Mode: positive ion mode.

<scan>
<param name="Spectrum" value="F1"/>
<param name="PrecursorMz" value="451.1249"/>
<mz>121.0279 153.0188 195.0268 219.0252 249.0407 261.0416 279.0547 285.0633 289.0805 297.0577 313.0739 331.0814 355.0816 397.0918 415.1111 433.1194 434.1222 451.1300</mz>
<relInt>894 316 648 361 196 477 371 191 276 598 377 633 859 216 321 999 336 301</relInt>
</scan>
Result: Ion C21H23O11+, likely [M+H]+ of C21H22O11; structure open. Retention 3.4 min.
Candidates for C21H22O11 [M+H]+, with the chance of each: 6C-glucosyl-2-hydroxynaringenin, O=C(CC(=O)c1c(O)cc(O)c(C2OC(CO)C(O)C(O)C2O)c1O)c1ccc(O)cc1 (0.10) | O=C1CC(c2ccc(O)c(O)c2)Oc2cc(O)c(C3OC(CO)C(O)C(O)C3O)c(O)c21 (0.07) | Eriodictyol-8-glucoside, O=C1CC(c2ccc(O)c(O)c2)Oc2c1c(O)cc(O)c2C1OC(CO)C(O)C(O)C1O (0.04) | other (0.79)
Peak formulas, by exact mass: 121.0279 C7H5O2+ | 153.0188 C7H5O4+ | 195.0268 C9H7O5+ | 249.0407 C12H9O6+ | 297.0577 C13H13O8+ | 313.0739 C10H17O11+ | 331.0814 C17H15O7+ | 355.0816 C19H15O7+ loss of C2H8O4 | 397.0918 C21H17O8+ loss of 3 H2O

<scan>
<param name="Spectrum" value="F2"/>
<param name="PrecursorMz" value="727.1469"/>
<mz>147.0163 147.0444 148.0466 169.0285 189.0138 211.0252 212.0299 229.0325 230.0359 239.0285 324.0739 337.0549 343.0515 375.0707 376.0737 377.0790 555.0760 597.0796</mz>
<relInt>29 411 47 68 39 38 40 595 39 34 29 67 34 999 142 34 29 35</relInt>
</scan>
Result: Best ion formula, uncertain: C32H32NaO18+. Retention 4.5 min.
Peak formulas, by exact mass: 147.0444 C9H7O2+

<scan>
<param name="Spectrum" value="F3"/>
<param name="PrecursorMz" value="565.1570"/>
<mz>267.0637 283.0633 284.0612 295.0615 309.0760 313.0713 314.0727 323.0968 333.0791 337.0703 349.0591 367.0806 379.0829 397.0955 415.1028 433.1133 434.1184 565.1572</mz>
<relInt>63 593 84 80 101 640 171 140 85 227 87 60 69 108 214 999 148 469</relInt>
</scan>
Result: Tentatively O=c1cc(-c2ccc(O)cc2)oc2c(C3OC(CO)C(O)C(O)C3OC3OC(CO)C(O)C3O)c(O)cc(O)c12 or a related isomer (C26H28O14, [M+H]+). Likely class: Flavonoids. Retention 3.9 min.
Candidates for C26H28O14 [M+H]+, with the chance of each: Isovitexin 2''-O-arabinoside, O=c1cc(-c2ccc(O)cc2)oc2cc(O)c(C3OC(CO)C(O)C(O)C3OC3OCC(O)C(O)C3O)c(O)c12 (0.10) | O=c1cc(-c2ccc(O)cc2)oc2c(C3OC(CO)C(O)C(O)C3OC3OCC(O)C(O)C3O)c(O)cc(O)c12 (0.06) | O=c1cc(-c2ccc(O)cc2)oc2c(C3OC(CO)C(O)C(O)C3OC3OC(CO)C(O)C3O)c(O)cc(O)c12 (0.04) | other (0.80)
Peak formulas, by exact mass: 267.0637 C16H11O4+ | 283.0633 C9H15O10+ | 295.0615 C17H11O5+ | 309.0760 C18H13O5+ | 313.0713 C17H13O6+ | 323.0968 C12H19O10+ | 333.0791 C13H17O10+ | 337.0703 C19H13O6+ | 349.0591 C9H17O14+ | 367.0806 C20H15O7+ | 379.0829 C14H19O12+ | 397.0955 C14H21O13+ | 415.1028 C21H19O9+ | 433.1133 C21H21O10+ | 565.1572 C26H29O14+ precursor

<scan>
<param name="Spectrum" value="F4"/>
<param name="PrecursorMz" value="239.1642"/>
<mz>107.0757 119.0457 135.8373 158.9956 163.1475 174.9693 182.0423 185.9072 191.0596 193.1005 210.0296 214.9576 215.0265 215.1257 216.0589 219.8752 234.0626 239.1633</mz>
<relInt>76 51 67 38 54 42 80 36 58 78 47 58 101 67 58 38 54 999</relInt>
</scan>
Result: Best ion formula, uncertain: C14H23O3+. The call may need more than this one scan. Retention 5.7 min.

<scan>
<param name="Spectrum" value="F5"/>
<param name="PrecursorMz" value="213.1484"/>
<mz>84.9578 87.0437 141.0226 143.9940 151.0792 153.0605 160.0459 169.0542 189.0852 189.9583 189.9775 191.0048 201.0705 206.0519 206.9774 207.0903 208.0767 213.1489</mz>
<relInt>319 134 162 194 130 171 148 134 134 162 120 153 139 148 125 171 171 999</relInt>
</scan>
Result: Best ion formula, uncertain: C12H21O3+. Some main peaks are unassigned, so the spectrum may be mixed. Retention 5.2 min.

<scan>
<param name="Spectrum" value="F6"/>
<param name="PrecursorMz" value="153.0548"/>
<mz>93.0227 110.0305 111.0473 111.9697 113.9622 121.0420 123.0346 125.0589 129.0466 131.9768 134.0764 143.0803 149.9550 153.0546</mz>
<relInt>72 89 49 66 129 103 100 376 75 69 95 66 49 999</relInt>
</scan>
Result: Ion C8H9O3+, likely [M+H]+ of C8H8O3; structure open. Retention 3.3 min.

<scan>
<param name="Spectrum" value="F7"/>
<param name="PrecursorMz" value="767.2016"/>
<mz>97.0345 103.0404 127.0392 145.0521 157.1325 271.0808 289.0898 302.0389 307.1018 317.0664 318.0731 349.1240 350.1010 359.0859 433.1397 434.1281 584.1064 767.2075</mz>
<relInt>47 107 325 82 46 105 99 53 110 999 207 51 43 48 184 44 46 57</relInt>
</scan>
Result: Ion C34H39O20+, likely [M+H]+ of C34H38O20; structure open. Retention 4.8 min.
Candidates for C34H38O20 [M+H]+, with the chance of each: COc1cc(-c2oc3cc(O)cc(O)c3c(=O)c2OC2OC(COC(=O)CC(C)(O)CC(=O)O)C(O)C(O)C2OC2OC(C)C(=O)C(O)C2O)ccc1O (in silico) (0.11) | other (0.89)
Peak formulas, by exact mass: 127.0392 C6H7O3+ | 271.0808 C12H15O7+ | 289.0898 C12H17O8+ | 307.1018 C12H19O9+ | 317.0664 C16H13O7+ | 349.1240 C25H17O2+ | 767.2075 C34H39O20+ precursor

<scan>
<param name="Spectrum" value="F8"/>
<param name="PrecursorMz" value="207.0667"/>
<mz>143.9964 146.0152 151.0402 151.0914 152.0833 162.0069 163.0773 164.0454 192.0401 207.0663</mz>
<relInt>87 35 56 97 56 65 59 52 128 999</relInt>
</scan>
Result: Best ion formula, uncertain: C11H11O4+. This scan alone may not settle the call. Retention 5.6 min.

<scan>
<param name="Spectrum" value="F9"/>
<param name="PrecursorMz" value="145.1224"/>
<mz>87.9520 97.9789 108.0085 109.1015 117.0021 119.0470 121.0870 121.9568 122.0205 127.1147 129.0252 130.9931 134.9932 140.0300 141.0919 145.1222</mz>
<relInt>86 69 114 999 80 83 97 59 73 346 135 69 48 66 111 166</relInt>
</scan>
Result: Ion C8H17O2+, likely [M+H]+ of C8H16O2; structure open. Retention 3.8 min.
Peak formulas, by exact mass: 109.1015 C8H13+ loss of 2 H2O | 145.1222 C8H17O2+ precursor

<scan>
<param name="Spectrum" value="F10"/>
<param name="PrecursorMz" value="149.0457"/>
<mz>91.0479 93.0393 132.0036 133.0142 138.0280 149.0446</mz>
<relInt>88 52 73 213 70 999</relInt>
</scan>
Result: Best ion formula, uncertain: C6H5N4O+. Retention 3.9 min.

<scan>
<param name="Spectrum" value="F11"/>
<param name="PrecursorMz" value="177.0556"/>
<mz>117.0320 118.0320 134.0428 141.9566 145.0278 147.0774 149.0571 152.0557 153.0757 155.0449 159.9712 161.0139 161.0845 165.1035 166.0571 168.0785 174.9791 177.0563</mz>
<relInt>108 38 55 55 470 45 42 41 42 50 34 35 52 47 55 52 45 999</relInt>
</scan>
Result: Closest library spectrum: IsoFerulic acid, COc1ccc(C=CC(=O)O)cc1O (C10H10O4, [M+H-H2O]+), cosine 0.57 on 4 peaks; too weak to name it. Ranked ion formulas (unconfirmed): C10H9O3+ 0.18. Retention 4.6 min.

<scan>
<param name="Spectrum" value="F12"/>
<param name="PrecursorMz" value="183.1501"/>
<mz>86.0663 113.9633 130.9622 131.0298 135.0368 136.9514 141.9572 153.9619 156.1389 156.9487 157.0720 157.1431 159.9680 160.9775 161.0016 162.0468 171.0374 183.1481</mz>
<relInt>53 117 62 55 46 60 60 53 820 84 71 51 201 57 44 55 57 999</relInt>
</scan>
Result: Ion C10H19N2O+, likely [M+H]+ of C10H18N2O; structure open. This scan alone may not settle the call. Retention 4.4 min.
Peak formulas, by exact mass: 156.1389 C9H18NO+ loss of HCN | 183.1481 C10H19N2O+ precursor

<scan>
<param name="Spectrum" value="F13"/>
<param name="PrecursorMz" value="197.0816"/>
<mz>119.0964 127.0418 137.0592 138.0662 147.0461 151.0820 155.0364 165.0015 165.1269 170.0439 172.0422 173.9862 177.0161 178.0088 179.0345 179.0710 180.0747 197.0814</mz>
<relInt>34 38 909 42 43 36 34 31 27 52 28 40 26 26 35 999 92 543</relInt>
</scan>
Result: Ion C10H13O4+, likely [M+H]+ of C10H12O4; structure open. This scan alone may not settle the call. Retention 3.5 min.
Peak formulas, by exact mass: 137.0592 C8H9O2+ loss of C2H4O2 | 179.0710 C10H11O3+ loss of H2O | 197.0814 C10H13O4+ precursor

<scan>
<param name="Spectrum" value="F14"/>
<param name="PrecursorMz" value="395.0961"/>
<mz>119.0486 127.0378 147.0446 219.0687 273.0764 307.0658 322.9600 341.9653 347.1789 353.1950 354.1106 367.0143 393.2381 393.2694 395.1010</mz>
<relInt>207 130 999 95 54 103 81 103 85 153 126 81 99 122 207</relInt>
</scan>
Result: Best ion formula, uncertain: C18H19O10+. May be an in-source fragment. Retention 4.5 min.
Peak formulas, by exact mass: 119.0486 C8H7O+ | 127.0378 C6H7O3+ | 147.0446 C9H7O2+ | 273.0764 C15H13O5+ | 307.0658 C11H15O10+ loss of C7H4

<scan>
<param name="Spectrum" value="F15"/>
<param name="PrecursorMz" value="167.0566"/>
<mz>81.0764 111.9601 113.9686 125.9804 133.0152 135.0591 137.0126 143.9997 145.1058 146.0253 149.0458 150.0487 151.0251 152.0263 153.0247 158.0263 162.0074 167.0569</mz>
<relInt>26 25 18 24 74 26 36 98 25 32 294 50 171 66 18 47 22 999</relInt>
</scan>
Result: Best ion formula, uncertain: C6H7N4O2+. Retention 3.9 min.
Peak formulas, by exact mass: 149.0458 C6H5N4O+ loss of H2O | 151.0251 C5H3N4O2+ loss of CH4 | 167.0569 C6H7N4O2+ precursor

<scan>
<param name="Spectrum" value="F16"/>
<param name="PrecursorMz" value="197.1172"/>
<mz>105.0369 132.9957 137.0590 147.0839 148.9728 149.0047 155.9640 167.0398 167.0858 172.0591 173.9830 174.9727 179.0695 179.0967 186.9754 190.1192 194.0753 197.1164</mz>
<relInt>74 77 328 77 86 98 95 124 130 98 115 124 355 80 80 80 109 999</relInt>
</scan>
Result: Best ion formula, uncertain: C11H17O3+. Retention 3.6 min.

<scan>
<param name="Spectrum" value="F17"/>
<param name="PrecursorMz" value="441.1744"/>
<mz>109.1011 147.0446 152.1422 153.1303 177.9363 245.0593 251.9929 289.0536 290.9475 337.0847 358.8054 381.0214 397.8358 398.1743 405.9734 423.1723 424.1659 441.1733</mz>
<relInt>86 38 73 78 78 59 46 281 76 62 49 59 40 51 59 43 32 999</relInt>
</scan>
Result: Best ion formula, uncertain: C19H30NaO10+. Another ion of the same compound would help confirm this. Retention 4.1 min.

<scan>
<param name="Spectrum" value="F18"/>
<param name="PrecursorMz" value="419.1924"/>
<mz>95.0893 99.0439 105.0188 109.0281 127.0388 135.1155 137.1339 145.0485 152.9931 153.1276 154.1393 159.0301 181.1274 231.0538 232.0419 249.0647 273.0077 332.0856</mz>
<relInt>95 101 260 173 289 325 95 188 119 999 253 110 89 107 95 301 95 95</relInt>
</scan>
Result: Best ion formula, uncertain: C19H31O10+. Retention 4.1 min.
Peak formulas, by exact mass: 99.0439 C5H7O2+ | 105.0188 C3H5O4+ | 109.0281 C6H5O2+ | 127.0388 C6H7O3+ | 135.1155 C10H15+ | 145.0485 C6H9O4+ | 153.1276 C10H17O+

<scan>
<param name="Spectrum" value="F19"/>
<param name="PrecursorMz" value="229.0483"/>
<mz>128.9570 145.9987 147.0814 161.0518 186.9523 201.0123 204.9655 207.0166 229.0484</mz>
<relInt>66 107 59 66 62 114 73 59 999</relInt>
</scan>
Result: Best ion formula, uncertain: C11H10NaO4+. Another ion of the same compound would help confirm this. Retention 5.6 min.

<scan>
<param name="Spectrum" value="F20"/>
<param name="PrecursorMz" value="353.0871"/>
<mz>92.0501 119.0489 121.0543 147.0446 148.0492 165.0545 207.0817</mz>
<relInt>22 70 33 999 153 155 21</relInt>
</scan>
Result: Best ion formula, uncertain: C16H17O9+. Retention 4.5 min.
Peak formulas, by exact mass: 119.0489 C8H7O+ | 147.0446 C9H7O2+ | 165.0545 C9H9O3+

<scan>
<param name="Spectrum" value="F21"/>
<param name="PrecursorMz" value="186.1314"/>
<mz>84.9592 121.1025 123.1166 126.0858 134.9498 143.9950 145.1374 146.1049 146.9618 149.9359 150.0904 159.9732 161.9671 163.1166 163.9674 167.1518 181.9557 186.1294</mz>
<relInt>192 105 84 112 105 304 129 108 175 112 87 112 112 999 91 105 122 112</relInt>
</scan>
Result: No confident match or formula. Retention 5.5 min.

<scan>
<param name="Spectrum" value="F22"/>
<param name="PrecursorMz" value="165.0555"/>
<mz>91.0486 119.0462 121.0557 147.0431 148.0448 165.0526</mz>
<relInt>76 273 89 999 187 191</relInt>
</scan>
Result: Best ion formula, uncertain: C9H9O3+. Another ion of the same compound would help confirm this. Retention 4.5 min.
Peak formulas, by exact mass: 147.0431 C9H7O2+ loss of H2O | 165.0526 C9H9O3+ precursor

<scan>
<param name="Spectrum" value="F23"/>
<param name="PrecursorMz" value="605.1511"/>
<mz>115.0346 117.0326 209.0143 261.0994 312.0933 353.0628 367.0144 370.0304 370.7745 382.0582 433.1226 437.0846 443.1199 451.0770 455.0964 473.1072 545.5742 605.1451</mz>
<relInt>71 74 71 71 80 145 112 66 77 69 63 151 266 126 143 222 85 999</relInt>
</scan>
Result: Best ion formula, uncertain: C26H30NaO15+. Another ion of the same compound would help confirm this. Retention 3.4 min.
Peak formulas, by exact mass: 117.0326 C8H5O+ | 367.0144 C11H11O14+ | 433.1226 C23H22NaO7+ | 443.1199 C19H23O12+ | 605.1451 C26H30NaO15+ precursor

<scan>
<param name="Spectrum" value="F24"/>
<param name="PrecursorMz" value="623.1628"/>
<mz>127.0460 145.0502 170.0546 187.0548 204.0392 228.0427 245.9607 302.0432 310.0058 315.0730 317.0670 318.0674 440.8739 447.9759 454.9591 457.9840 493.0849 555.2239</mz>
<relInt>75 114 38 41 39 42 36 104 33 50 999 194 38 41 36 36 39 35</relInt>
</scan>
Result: Best ion formula, uncertain: C28H31O16+. Retention 4.5 min.
Peak formulas, by exact mass: 145.0502 C6H9O4+ | 317.0670 C16H13O7+

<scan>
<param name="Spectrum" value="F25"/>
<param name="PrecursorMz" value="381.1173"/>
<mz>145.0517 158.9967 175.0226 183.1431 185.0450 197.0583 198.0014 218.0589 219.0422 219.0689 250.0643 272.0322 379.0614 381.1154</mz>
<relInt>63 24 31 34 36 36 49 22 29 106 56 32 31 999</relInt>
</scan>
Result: Ranked ion formulas (unconfirmed): C12H22N4O8P+ 0.08. Retention 3.5 min.

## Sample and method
Species: Citrus medica
Instrument: maXis 4G
Sample metadata: extract: ethanol; material: leaf; strain: Citron
Data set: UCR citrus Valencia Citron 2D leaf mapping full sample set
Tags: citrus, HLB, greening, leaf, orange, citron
